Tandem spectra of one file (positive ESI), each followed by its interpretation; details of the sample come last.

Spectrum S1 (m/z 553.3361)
- 244.130 (100) (C10H18N3O4+),
- 70.066 (81) (C4H8N+),
- 229.155 (56) (C11H21N2O3+),
- 553.336 (50) (C26H45N6O7+ (precursor)),
- 211.145 (28) (C11H19N2O2+),
- 147.077 (23) (C5H11N2O3+),
- 212.104 (22) (C9H14N3O3+),
- 183.150 (20) (C10H19N2O+),
- 326.208 (16) (C16H28N3O4+),
- 325.188 (14) (C15H25N4O4+),
- 87.056 (12) (C3H7N2O+),
- 86.097 (11) (C5H12N+),
- 343.198 (11) (C15H27N4O5+),
- 440.251 (11) (C20H34N5O6+)
Result: Likely formula C26H44N6O7 ([M+H]+, ion C26H45N6O7+). Confidence 0.81. Observed at 441 s.
Possible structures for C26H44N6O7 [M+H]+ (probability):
  CC(C)CC(N)C(=O)N1CCCC1C(=O)NC(C(=O)N1CCCC1C(=O)NC(CCC(N)=O)C(=O)O)C(C)C, p=0.20
  something else, p=0.80

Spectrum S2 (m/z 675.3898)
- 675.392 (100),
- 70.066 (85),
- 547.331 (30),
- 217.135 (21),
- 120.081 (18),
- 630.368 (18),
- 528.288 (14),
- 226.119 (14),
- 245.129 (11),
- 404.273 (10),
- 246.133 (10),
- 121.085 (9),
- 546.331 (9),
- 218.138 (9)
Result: Losses from the precursor: CH3NO to 630.368. Small ions: 120.081 C8H10N+. Often a marker: 120.081 (phenylalanine immonium); isomers are possible. No formula scored well. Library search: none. Observed at 440 s.

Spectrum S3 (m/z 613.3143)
- 613.314 (100) (C26H45N8O7S+ (precursor)),
- 229.155 (52) (C11H21N2O3+),
- 70.066 (46) (C4H8N+),
- 195.077 (22),
- 254.125 (21),
- 500.230 (15) (C20H34N7O6S+),
- 104.054 (13) (C4H10NS+),
- 357.171 (10),
- 237.099 (9) (C10H13N4O3+),
- 292.141 (9),
- 385.166 (8),
- 56.050 (7) (C3H6N+),
- 183.150 (3) (C10H19N2O+),
- 212.103 (3) (C9H14N3O3+)
Result: Tentative composition C26H45N8O7S+. Confidence 0.51. Observed at 441 s.

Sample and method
Sample origin: Pseudomonas fluorescens
Mass spectrometer: Q Exactive
Preparation in this study: Strains cultured, extracted and analyzed by LC-MS/MS on a Q Exactive.
Strain: FW300-N2E3
Study: Tiny Earth JGI strains Batch 1
MassIVE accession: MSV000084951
